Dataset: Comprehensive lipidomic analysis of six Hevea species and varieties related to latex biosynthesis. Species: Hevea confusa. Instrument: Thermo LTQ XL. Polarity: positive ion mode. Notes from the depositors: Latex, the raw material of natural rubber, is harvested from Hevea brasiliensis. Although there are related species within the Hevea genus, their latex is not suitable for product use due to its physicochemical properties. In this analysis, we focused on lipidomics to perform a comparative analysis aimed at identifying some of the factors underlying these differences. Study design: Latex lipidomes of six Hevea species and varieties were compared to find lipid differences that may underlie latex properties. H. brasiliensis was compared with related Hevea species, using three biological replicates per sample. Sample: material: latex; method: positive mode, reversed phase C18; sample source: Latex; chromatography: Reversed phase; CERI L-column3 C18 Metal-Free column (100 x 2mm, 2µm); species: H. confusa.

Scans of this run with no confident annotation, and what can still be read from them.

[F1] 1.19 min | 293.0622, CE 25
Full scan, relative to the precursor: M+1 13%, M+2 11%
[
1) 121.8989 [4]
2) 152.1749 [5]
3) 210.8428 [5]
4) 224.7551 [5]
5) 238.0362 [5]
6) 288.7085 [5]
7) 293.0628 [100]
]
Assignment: Reads as inorganic or metal-containing ion. Estimated probability 0.65.

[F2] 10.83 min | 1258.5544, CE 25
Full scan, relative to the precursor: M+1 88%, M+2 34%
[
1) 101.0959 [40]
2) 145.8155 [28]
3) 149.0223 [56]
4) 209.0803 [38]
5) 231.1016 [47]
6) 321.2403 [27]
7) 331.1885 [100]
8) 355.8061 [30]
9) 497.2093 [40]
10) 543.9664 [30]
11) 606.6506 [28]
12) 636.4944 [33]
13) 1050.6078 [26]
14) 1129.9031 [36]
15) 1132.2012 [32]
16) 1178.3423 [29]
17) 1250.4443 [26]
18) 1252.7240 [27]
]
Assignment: Unassigned.

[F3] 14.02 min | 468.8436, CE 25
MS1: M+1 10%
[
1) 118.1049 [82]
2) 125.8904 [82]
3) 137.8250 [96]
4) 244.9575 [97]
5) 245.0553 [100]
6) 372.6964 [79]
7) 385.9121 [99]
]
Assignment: Reads as inorganic or metal-containing ion. Estimated probability 0.65.

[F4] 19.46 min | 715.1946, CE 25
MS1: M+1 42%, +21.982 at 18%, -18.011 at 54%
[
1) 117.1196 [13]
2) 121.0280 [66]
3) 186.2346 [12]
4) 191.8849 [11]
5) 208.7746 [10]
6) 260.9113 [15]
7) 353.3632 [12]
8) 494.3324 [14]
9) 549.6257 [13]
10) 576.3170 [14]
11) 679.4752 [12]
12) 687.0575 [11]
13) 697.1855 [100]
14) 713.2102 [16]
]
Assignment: Formula candidates: C33H35N2O16+, score 0.40.

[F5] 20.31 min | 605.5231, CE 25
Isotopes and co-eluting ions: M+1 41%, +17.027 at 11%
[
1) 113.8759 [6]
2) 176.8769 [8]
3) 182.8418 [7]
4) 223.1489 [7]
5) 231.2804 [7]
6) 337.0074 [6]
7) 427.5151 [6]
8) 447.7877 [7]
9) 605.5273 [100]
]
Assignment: Reads as inorganic or metal-containing ion. Estimated probability 0.65.

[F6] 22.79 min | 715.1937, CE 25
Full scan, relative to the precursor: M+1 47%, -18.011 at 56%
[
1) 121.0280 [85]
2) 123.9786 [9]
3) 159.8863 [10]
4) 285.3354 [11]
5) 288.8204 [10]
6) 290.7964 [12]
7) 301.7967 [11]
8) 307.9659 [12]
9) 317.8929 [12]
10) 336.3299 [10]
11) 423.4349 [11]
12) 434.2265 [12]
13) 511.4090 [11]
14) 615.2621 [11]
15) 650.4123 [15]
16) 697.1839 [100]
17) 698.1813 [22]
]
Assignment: Formula candidates: C28H40KN2O17+, score 0.38.

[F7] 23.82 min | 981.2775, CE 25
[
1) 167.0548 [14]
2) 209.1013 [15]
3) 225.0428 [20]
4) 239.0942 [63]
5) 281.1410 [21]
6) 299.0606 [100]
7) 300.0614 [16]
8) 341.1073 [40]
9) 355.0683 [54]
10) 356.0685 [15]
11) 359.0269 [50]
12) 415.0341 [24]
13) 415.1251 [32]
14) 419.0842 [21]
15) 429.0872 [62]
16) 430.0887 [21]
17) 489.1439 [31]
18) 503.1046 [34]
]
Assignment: Reads as siloxane background ion. Estimated probability 0.95.

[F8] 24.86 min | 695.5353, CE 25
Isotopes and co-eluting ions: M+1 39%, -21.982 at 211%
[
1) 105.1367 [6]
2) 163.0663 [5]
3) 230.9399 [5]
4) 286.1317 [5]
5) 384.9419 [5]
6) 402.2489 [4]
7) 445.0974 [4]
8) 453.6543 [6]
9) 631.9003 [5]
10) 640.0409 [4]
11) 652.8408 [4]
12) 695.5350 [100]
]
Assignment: Ion formula probably C46H72NaO3+. This ion alone may not settle the call.
